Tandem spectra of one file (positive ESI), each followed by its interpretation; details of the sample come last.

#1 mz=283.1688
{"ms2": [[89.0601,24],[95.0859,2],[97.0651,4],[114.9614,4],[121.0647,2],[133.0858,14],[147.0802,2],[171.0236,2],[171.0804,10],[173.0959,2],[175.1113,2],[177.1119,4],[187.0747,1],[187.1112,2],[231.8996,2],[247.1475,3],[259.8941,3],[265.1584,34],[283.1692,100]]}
Peaks explained: 265.1584 C19H21O+, 171.0804 C12H11O+, 97.0651 C6H9O+. [M+H]+ of C19H22O2; a weak lead is Androsta-1, 4, 6-triene-3, 17-dione, CC12C=CC(=O)C=C1C=CC1C2CCC2(C)C(=O)CCC12 or something close to it. Retention 13.6 min.
Structure candidates for C19H22O2 [M+H]+, most likely first: Androsta-1, 4, 6-triene-3, 17-dione, CC12C=CC(=O)C=C1C=CC1C2CCC2(C)C(=O)CCC12, p=0.14; 3-Hydroxy-1-methylestra-1,3,5(10),6-tetraen-17-one, Cc1cc(O)cc2c1C1CCC3(C)C(=O)CCC3C1C=C2, p=0.04; other, p=0.82

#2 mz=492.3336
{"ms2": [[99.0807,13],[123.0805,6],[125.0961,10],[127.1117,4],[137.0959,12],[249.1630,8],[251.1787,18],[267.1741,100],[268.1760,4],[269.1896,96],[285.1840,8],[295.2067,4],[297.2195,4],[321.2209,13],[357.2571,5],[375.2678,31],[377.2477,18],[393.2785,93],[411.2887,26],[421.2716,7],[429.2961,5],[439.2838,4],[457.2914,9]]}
By mass alone: 137.0959 C9H13O+, 125.0961 C8H13O+, 123.0805 C8H11O+, 99.0807 C6H11O+. Retention 13.3 min.

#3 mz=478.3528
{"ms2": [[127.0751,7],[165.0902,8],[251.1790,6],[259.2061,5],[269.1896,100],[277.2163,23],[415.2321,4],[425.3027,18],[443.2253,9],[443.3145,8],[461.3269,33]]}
Main product ions: 461.3269 C28H45O5+, 443.3145 C28H43O4+, 277.2163 C18H29O2+, 165.0902 C10H13O2+. Tentative composition C28H48NO5+. Some main peaks are unassigned, so the spectrum may be mixed. Retention 14.0 min.

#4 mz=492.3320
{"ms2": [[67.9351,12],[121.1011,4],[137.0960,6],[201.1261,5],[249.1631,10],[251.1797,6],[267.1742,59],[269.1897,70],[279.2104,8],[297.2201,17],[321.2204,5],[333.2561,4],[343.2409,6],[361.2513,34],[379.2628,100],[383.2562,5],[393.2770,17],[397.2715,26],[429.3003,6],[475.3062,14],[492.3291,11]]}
Main product ions: 379.2628 C26H35O2+, 269.1897 C19H25O+, 267.1742 C19H23O+. Tentative composition C28H46NO6+. Retention 13.9 min.

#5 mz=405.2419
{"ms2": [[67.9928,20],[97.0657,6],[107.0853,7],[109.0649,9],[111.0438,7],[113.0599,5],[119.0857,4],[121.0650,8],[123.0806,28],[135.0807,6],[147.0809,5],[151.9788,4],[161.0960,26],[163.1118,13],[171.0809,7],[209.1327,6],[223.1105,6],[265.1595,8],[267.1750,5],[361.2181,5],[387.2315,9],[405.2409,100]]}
Peaks explained: 163.1118 C11H15O+, 161.0960 C11H13O+, 123.0806 C8H11O+. Tentative composition C27H33O3+. Retention 14.0 min.

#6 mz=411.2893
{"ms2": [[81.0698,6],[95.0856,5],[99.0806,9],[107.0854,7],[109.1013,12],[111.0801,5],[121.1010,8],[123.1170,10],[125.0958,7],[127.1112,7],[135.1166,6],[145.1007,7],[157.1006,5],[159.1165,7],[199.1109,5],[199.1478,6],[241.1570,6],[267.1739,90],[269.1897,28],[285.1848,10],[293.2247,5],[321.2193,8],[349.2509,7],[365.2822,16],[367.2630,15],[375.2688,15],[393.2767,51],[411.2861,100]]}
Losses from the precursor: 2 H2O to 375.2688. By mass alone: 159.1165 C12H15+, 125.0958 C8H13O+, 123.1170 C9H15+, 109.1013 C8H13+, 99.0806 C6H11O+. Retention 13.6 min.

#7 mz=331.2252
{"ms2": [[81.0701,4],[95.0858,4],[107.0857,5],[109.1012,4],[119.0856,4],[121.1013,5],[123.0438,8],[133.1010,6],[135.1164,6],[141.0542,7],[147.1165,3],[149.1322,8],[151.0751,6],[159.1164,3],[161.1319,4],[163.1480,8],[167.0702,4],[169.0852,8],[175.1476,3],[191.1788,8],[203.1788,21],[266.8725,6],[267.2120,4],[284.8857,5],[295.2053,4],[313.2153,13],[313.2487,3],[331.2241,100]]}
Losses from the precursor: H2O to 313.2153, 2 H2O to 295.2053. By mass alone: 163.1480 C12H19+, 149.1322 C11H17+, 141.0542 C7H9O3+, 133.1010 C10H13+, 123.0438 C7H7O2+. Retention 13.5 min.

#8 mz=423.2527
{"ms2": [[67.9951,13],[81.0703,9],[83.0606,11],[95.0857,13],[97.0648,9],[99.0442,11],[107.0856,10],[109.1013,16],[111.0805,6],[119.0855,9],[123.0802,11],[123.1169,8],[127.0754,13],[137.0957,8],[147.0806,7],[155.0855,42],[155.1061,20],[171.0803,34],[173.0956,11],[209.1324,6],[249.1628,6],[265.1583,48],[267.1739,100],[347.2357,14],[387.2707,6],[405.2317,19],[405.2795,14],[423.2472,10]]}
Formula candidates: C27H35O4+ (73% of fragment height). Assuming C27H35O4+: assigned ions: 267.1739 C19H23O+, 265.1583 C19H21O+, 171.0803 C12H11O+, 155.0855 C12H11+. Retention 13.7 min.

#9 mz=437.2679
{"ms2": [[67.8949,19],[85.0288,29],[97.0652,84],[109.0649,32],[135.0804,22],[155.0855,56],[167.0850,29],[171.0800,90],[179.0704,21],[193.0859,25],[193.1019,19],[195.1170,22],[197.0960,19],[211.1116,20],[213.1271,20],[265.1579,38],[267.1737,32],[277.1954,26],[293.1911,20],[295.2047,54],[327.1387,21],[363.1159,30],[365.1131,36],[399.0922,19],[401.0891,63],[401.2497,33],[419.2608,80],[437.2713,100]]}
Peaks explained: 295.2047 C21H27O+, 265.1579 C19H21O+, 171.0800 C12H11O+, 155.0855 C12H11+, 109.0649 C7H9O+, 97.0652 C6H9O+. Tentative composition C28H37O4+. Retention 13.2 min.
Structure candidates, most likely first: CC1=C(CO)C(=O)OC(C(C)C2CCC3C4C=CC5=CC=CC(=O)C5(C)C4CCC23C)C1 as [M+H]+, p=0.21; CC1=C(C)C(=O)OC(C(C)(O)C2CCC3C4C=CC5=CC=CC(=O)C5(C)C4CCC32C)C1 as [M+H]+, p=0.17; withanolide B, CC1=C(C)C(=O)OC(C(C)C2CCC3C4C5OC5C5(O)CC=CC(=O)C5(C)C4CCC23C)C1 as [M+H-H2O]+, p=0.16; other, p=0.46

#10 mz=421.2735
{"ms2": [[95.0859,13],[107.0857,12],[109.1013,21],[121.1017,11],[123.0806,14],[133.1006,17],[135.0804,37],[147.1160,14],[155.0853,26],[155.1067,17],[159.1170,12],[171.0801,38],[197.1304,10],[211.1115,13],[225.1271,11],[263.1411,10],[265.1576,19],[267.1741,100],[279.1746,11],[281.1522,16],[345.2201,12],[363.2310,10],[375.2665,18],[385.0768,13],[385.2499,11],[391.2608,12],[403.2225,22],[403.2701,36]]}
Formula candidates: C28H37O3+ (63% of fragment height). Assuming C28H37O3+: fragments: 267.1741 C19H23O+, 171.0801 C12H11O+. Retention 14.1 min.

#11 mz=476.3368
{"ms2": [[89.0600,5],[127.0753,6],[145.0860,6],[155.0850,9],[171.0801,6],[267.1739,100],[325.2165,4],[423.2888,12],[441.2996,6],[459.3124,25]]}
Peaks explained: 441.2996 C28H41O4+, 423.2888 C28H39O3+, 171.0801 C12H11O+, 155.0850 C12H11+, 145.0860 C7H13O3+, 127.0753 C7H11O2+. C28H46NO5+; most likely C28H42O5 as [M+NH4]+. No structure assigned. Some main peaks are unassigned, so the spectrum may be mixed. Retention 13.8 min.

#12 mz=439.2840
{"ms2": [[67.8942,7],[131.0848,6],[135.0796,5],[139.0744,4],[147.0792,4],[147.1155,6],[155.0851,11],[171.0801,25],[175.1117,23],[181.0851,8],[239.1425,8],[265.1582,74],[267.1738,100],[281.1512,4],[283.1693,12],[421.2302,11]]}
C28H39O4+; most likely C28H38O4 as [M+H]+. No structure assigned. Likely class: Steroids and steroid derivatives. Retention 13.7 min.

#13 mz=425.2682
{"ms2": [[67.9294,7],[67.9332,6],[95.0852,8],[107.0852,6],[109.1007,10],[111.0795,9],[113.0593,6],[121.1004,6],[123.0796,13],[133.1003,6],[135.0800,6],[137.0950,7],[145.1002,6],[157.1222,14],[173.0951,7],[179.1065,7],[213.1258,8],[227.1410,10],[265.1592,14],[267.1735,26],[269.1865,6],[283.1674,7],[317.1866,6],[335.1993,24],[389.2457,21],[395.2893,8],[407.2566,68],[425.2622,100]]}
By mass alone: 157.1222 C9H17O2+, 135.0800 C9H11O+, 113.0593 C6H9O2+, 109.1007 C8H13+, 95.0852 C7H11+. Retention 13.6 min.

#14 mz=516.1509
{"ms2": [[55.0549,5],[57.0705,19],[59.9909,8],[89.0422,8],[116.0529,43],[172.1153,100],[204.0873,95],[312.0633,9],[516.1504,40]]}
Formula candidates: C26H30NO6S2+ (75% of fragment height). Retention 13.8 min.

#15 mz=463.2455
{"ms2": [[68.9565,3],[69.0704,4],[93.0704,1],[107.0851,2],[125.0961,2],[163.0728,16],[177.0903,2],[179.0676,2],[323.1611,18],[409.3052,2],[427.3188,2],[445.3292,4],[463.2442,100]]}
By mass alone: 125.0961 C8H13O+, 107.0851 C8H11+. Retention 14.0 min.

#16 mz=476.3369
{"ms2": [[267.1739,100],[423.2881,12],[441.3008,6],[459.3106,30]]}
Fragments: 459.3106 C28H43O5+, 441.3008 C28H41O4+, 423.2881 C28H39O3+. C28H46NO5+; most likely C28H42O5 as [M+NH4]+. No structure assigned. Some main peaks are unassigned, so the spectrum may be mixed. Retention 13.3 min.

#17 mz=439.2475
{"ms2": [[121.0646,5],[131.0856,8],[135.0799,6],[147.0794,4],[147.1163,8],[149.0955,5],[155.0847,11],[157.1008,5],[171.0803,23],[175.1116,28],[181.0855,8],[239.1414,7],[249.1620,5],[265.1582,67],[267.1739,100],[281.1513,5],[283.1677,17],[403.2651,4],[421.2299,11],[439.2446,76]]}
By mass alone: 147.1163 C11H15+, 135.0799 C9H11O+, 131.0856 C10H11+. Retention 13.7 min.

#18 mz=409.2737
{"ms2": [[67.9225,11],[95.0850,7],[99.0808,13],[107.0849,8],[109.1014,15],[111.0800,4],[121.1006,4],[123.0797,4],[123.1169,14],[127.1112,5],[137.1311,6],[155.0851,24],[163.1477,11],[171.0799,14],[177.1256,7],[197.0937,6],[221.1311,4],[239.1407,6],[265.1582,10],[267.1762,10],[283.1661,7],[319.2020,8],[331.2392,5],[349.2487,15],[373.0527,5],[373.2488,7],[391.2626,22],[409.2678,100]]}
Formula candidates: C27H37O3+ (52% of fragment height). Assuming C27H37O3+: fragments: 391.2626 C27H35O2+, 155.0851 C12H11+. Losses from the precursor: H2O to 391.2626. Retention 13.7 min.

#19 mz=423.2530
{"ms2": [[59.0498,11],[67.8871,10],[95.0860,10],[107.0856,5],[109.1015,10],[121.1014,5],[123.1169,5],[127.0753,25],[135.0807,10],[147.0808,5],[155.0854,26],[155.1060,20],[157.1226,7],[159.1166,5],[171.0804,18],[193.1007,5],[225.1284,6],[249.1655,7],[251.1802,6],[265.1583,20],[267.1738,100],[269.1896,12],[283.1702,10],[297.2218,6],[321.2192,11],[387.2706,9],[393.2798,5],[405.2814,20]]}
Tentative composition C27H35O4+. This scan alone may not settle the call. Retention 13.1 min.

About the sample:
Source: Solanum capsicoides
Acquired on: Q Exactive Plus
Preparation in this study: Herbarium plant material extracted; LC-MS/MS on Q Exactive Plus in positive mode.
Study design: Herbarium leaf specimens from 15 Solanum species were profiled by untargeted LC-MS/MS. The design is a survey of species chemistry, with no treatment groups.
Method: positive mode, Q Exactive Plus
Material: herbarium plant specimen
Data set: RFA Herbarium Solanum samples 2018
Keywords: Solanum, Herbarium
